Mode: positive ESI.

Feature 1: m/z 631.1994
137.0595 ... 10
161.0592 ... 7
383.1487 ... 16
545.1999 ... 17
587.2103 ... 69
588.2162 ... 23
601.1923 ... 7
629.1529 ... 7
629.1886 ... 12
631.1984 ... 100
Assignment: Mass differences fit CO2 to 587.2103, C3H2O3 to 545.1999. No confident formula. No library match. Retention 255 s.

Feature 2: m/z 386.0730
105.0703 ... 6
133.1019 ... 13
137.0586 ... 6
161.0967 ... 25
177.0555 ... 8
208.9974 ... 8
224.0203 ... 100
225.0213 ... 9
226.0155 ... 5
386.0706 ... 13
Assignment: Mass differences fit C6H10O5 to 224.0203. Small ions: 133.1019 C10H13+, 105.0703 C8H9+. No confident formula. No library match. Retention 261 s.

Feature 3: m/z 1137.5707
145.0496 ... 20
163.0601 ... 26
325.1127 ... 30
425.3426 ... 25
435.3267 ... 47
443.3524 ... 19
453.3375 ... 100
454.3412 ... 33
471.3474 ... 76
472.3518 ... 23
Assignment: Tentatively CC1(C)CCC2(C(=O)OC3OC(COC4OC(CO)C(O)C(O)C4O)C(O)C(O)C3OC3OC(CO)C(O)C(O)C3O)CCC3(C)C(=CCC4C5(C)CC(O)C(OC6OC(CO)C(O)C(O)C6O)C(C)(CO)C5CCC43C)C2C1 or a related isomer (C54H88O25, [M+H]+). Class: Prenol lipids. Retention 263 s.
Fragment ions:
- m/z 145.0496 C6H9O4+
- m/z 163.0601 C6H11O5+
- m/z 325.1127 C12H21O10+
- m/z 425.3426 C29H45O2+
- m/z 435.3267 C30H43O2+
- m/z 443.3524 C29H47O3+
- m/z 453.3375 C30H45O3+
- m/z 471.3474 C30H47O4+

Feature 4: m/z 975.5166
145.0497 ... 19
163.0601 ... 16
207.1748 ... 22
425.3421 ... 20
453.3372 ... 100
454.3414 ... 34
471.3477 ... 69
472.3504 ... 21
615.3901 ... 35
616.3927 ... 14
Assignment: Tentatively CC1(C)CCC2(C(=O)OC3OC(CO)C(O)C(O)C3OC3OC(CO)C(O)C(O)C3O)CCC3(C)C(=CCC4C5(C)CC(O)C(OC6OC(CO)C(O)C(O)C6O)C(C)(CO)C5CCC43C)C2C1 or a related isomer (C48H78O20, [M+H]+). Class: Prenol lipids. Retention 264 s.
Fragment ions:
- m/z 145.0497 C6H9O4+
- m/z 163.0601 C6H11O5+
- m/z 207.1748 C14H23O+
- m/z 425.3421 C29H45O2+
- m/z 453.3372 C30H45O3+
- m/z 471.3477 C30H47O4+
- m/z 615.3901 C36H55O8+

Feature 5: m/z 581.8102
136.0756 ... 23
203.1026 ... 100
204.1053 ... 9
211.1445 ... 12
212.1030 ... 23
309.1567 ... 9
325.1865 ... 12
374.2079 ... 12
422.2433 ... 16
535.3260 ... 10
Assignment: Small ions: 136.0756 C8H10NO+. Often a marker: 136.0756 (tyrosine immonium); isomers are possible. No confident formula. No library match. Retention 269 s.

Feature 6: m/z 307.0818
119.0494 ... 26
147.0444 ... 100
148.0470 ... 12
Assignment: Tentative composition C15H15O7+. Class: Cinnamic acids and derivatives. Retention 270 s.
Fragment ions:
- m/z 119.0494 C8H7O+
- m/z 147.0444 C9H7O2+

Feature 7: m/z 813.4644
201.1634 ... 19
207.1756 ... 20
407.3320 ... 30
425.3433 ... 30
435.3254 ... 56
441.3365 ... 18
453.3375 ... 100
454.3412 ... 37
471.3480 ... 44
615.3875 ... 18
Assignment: [M+H]+ of C42H68O15; probably 3-Glu-28-Glu-Bayogenin (NMR), CC1(C)CCC2(C(=O)OC3OC(CO)C(O)C(O)C3O)CCC3(C)C(=CCC4C5(C)CC(O)C(OC6OC(CO)C(O)C(O)C6O)C(C)(CO)C5CCC43C)C2C1 or a near isomer. Class: Prenol lipids. Retention 270 s.
Fragment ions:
- m/z 201.1634 C15H21+
- m/z 407.3320 C29H43O+
- m/z 425.3433 C29H45O2+
- m/z 435.3254 C30H43O2+
- m/z 441.3365 C29H45O3+
- m/z 453.3375 C30H45O3+
- m/z 471.3480 C30H47O4+

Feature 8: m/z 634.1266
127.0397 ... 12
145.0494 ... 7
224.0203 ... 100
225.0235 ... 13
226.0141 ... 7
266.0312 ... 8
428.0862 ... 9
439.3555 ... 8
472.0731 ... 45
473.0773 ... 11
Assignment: Mass differences fit C6H10O5 to 472.0731. Small ions: 127.0397 C6H7O3+. No confident formula. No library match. Retention 271 s.

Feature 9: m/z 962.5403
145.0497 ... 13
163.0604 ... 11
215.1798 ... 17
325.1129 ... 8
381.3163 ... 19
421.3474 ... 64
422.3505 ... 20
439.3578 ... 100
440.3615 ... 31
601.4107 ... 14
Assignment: Small ions: 163.0604 C6H11O5+, 145.0497 C6H9O4+. No confident formula. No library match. Retention 272 s.

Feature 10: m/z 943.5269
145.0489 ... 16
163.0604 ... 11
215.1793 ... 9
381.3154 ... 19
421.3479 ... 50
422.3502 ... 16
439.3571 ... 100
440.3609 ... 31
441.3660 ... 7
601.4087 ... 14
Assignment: C48H79O18+; most likely C48H78O18 as [M+H]+. No structure assigned. Retention 273 s.
Fragment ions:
- m/z 145.0489 C6H9O4+
- m/z 163.0604 C6H11O5+
- m/z 215.1793 C16H23+
- m/z 381.3154 C27H41O+
- m/z 421.3479 C30H45O+
- m/z 439.3571 C30H47O2+
- m/z 601.4087 C36H57O7+

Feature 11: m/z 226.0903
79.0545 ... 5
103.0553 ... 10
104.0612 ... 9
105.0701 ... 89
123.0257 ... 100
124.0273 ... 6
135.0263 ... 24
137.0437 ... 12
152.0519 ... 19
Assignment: Tentative composition C11H16NO2S+. Retention 277 s.
Fragment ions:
- m/z 79.0545 C6H7+
- m/z 103.0553 C8H7+
- m/z 105.0701 C8H9+
- m/z 123.0257 C7H7S+
- m/z 135.0263 C8H7S+

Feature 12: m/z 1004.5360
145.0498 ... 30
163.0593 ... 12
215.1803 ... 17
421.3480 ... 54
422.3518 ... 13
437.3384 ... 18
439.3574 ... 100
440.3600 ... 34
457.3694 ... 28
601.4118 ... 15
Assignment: Small ions: 145.0498 C6H9O4+. No confident formula. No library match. Retention 281 s.

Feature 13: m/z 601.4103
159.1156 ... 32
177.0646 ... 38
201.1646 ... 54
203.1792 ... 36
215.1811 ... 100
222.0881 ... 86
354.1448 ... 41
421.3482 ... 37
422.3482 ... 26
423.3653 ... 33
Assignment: Tentative composition C36H57O7+. Retention 285 s.

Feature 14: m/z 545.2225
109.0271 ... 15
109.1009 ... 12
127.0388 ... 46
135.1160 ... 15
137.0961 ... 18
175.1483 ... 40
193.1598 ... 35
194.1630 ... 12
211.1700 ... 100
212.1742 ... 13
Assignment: Tentative composition C25H37O13+. A better scan would help confirm this. Retention 285 s.
Fragment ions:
- m/z 109.1009 C8H13+
- m/z 127.0388 C6H7O3+
- m/z 135.1160 C10H15+
- m/z 137.0961 C9H13O+
- m/z 175.1483 C13H19+
- m/z 193.1598 C13H21O+
- m/z 211.1700 C13H23O2+

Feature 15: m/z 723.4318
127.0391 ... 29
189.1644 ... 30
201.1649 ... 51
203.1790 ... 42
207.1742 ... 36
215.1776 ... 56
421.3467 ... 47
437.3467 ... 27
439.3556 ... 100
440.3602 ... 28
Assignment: C39H63O12+; most likely C39H62O12 as [M+H]+. No structure assigned. Class: Prenol lipids. Retention 288 s.
Fragment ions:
- m/z 127.0391 C6H7O3+
- m/z 189.1644 C14H21+
- m/z 201.1649 C15H21+
- m/z 203.1790 C15H23+
- m/z 207.1742 C14H23O+
- m/z 421.3467 C30H45O+
- m/z 437.3467 C23H49O7+

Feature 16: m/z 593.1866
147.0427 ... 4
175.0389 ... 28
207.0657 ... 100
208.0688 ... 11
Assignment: Tentatively Disinapoyl Hexoside, COc1cc(C=CC(=O)OC2OC(CO)C(O)C(O)C2OC(=O)C=Cc2cc(OC)c(O)c(OC)c2)cc(OC)c1O or a related isomer (C28H32O14, [M+H]+). Class: Cinnamic acids and derivatives. Retention 289 s.
Possible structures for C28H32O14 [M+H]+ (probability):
- Disinapoyl Hexoside, COc1cc(C=CC(=O)OC2OC(CO)C(O)C(O)C2OC(=O)C=Cc2cc(OC)c(O)c(OC)c2)cc(OC)c1O (54%)
- COc1cc(C=CC(=O)OC2OC(CO)C(O)C(OC(=O)C=Cc3cc(OC)c(O)c(OC)c3)C2O)cc(OC)c1O (14%)
- COc1cc(C=CC(=O)OCC2OC(OC(=O)C=Cc3cc(OC)c(O)c(OC)c3)C(O)C(O)C2O)cc(OC)c1O (5%)
- something else (27%)
Fragment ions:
- m/z 175.0389 C10H7O3+
- m/z 207.0657 C11H11O4+

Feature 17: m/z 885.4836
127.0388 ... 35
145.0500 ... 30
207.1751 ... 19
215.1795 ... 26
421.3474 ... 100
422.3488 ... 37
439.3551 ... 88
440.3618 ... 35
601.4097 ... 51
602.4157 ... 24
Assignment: Tentative composition C45H73O17+. Retention 291 s.
Fragment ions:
- m/z 127.0388 C6H7O3+
- m/z 145.0500 C6H9O4+
- m/z 207.1751 C14H23O+
- m/z 215.1795 C16H23+
- m/z 421.3474 C30H45O+
- m/z 601.4097 C36H57O7+

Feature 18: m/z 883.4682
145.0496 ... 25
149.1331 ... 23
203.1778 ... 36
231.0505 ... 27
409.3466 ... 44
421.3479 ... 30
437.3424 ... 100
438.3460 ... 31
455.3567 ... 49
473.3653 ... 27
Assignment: Tentative composition C45H71O17+. Class: Prenol lipids. Retention 299 s.
Fragment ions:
- m/z 145.0496 C6H9O4+
- m/z 149.1331 C11H17+
- m/z 231.0505 C9H11O7+
- m/z 409.3466 C29H45O+
- m/z 421.3479 C30H45O+
- m/z 437.3424 C30H45O2+

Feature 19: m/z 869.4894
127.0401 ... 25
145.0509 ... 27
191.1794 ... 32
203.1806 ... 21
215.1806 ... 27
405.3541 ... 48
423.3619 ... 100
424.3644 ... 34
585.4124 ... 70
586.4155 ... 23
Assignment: C45H73O16+; most likely C45H72O16 as [M+H]+. No structure assigned. Retention 301 s.

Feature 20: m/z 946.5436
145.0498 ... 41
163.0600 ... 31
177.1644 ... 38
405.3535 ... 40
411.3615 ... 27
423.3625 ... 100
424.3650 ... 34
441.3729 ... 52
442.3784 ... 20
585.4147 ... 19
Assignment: Small ions: 145.0498 C6H9O4+. No confident formula. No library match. Retention 304 s.

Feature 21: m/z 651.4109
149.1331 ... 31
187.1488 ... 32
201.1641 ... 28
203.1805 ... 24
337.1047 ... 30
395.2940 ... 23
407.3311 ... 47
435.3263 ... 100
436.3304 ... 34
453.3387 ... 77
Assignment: C36H59O10+; most likely C36H58O10 as [M+H]+. No structure assigned. Retention 315 s.

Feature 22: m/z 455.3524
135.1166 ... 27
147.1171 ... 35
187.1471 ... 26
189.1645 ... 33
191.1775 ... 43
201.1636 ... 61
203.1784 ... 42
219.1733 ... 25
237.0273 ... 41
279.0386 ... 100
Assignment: C30H47O3+; most likely C30H46O3 as [M+H]+. No structure assigned. Retention 319 s.

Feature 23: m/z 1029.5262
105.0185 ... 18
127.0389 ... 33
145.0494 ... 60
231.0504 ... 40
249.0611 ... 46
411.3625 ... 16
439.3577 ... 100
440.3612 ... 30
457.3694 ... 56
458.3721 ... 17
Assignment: Tentative composition C51H81O21+. Retention 320 s.
Fragment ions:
- m/z 105.0185 C3H5O4+
- m/z 127.0389 C6H7O3+
- m/z 145.0494 C6H9O4+
- m/z 231.0504 C9H11O7+
- m/z 249.0611 C9H13O8+
- m/z 411.3625 C29H47O+
- m/z 439.3577 C30H47O2+
- m/z 457.3694 C30H49O3+

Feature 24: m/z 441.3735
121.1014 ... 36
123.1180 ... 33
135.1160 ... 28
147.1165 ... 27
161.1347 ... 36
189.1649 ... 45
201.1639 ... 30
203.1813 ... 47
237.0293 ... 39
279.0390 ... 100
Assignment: Tentative composition C30H49O2+. May be an in-source fragment. Retention 321 s.

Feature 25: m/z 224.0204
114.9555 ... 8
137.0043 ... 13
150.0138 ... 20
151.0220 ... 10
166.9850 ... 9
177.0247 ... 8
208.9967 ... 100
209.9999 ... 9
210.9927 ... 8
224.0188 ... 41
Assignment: C10H10NOS2+; most likely C10H9NOS2 as [M+H]+. No structure assigned. Retention 323 s.
Possible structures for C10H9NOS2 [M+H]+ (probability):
- 4-(2-methylsulfanyl-1,3-thiazol-5-yl)phenol, CSc1ncc(-c2ccc(O)cc2)s1 (29%)
- 4-(2-methylsulfanyl-1,3-thiazol-4-yl)phenol, CSc1nc(-c2ccc(O)cc2)cs1 (23%)
- 3-(2-methylsulfanyl-1,3-thiazol-5-yl)phenol, CSc1ncc(-c2cccc(O)c2)s1 (6%)
- something else (42%)
Fragment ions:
- m/z 150.0138 C8H6OS+•
- m/z 151.0220 C8H7OS+
- m/z 208.9967 C9H7NOS2+•
- m/z 224.0188 precursor

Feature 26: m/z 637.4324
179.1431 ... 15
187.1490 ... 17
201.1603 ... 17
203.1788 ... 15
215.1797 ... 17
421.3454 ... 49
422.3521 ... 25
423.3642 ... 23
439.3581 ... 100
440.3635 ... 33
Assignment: C36H61O9+; most likely C36H60O9 as [M+H]+. No structure assigned. Retention 325 s.
Fragment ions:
- m/z 179.1431 C12H19O+
- m/z 187.1490 C14H19+
- m/z 203.1788 C15H23+
- m/z 215.1797 C16H23+
- m/z 439.3581 C30H47O2+

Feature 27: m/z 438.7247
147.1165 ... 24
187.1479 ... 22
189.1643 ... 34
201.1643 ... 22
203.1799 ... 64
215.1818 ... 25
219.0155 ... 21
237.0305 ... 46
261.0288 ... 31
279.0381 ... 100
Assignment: Small ions: 147.1165 C11H15+. No confident formula. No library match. Retention 344 s.

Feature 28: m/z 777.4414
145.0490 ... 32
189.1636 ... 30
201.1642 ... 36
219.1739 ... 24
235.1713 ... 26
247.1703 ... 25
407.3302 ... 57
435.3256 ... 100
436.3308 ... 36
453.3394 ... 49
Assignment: No confident formula. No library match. Retention 358 s.

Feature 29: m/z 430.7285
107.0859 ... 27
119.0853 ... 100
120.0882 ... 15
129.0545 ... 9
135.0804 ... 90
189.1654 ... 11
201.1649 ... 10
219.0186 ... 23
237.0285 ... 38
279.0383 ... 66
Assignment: Small ions: 135.0804 C9H11O+, 129.0545 C6H9O3+, 119.0853 C9H11+, 107.0859 C8H11+. No confident formula. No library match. Retention 379 s.

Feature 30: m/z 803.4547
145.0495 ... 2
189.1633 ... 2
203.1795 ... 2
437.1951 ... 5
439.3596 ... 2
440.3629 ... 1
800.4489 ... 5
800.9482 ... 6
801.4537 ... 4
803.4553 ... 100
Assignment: Tentative composition C42H68NaO13+. This ion alone may not settle the call. Retention 380 s.

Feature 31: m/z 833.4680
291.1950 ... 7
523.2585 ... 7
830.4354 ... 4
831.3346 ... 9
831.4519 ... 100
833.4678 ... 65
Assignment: Tentative composition C43H70NaO14+. Retention 419 s.

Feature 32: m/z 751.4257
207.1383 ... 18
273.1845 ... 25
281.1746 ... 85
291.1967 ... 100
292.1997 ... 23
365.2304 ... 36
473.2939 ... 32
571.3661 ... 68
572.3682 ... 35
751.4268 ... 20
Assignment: Tentative composition C38H64NaO13+. Retention 432 s.
Fragment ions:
- m/z 207.1383 C13H19O2+
- m/z 273.1845 C18H25O2+
- m/z 281.1746 C16H25O4+
- m/z 291.1967 C18H27O3+
- m/z 365.2304 C19H34NaO5+
- m/z 572.3682 C32H53NaO7+•
- m/z 751.4268 precursor

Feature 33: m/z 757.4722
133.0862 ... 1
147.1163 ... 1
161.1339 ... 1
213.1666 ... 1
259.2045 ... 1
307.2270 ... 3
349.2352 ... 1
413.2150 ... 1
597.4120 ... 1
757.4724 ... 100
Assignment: C38H70NaO13+; most likely C38H70O13 as [M+Na]+. No structure assigned. This ion alone may not settle the call. Retention 435 s.
Fragment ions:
- m/z 133.0862 C6H13O3+
- m/z 147.1163 C11H15+
- m/z 259.2045 C16H28NaO+
- m/z 307.2270 C19H31O3+
- m/z 349.2352 C19H34NaO4+
- m/z 413.2150 C19H34NaO8+
- m/z 757.4724 precursor

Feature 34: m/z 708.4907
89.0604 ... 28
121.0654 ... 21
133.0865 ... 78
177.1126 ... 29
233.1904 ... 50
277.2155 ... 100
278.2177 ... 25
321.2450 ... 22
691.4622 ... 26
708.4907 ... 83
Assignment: The ion is C36H70NO12+. Retention 435 s.
Fragment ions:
- m/z 89.0604 C4H9O2+
- m/z 121.0654 C8H9O+
- m/z 133.0865 C6H13O3+
- m/z 177.1126 C8H17O4+
- m/z 233.1904 C16H25O+
- m/z 321.2450 C23H31N+•
- m/z 691.4622 C36H67O12+
- m/z 708.4907 precursor

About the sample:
Source given for the study: food metagenome
MS platform: maXis
Sample: material: Watercress_raw; extract: ethanol-water (19:1); method: C18 reverse phase UHPLC, ESI positive, Bruker maXis impact HD; food category: food_source_plant; setting: solid material, frozen
Study: GFOP - Food - Beverage - Data set 1
Accession: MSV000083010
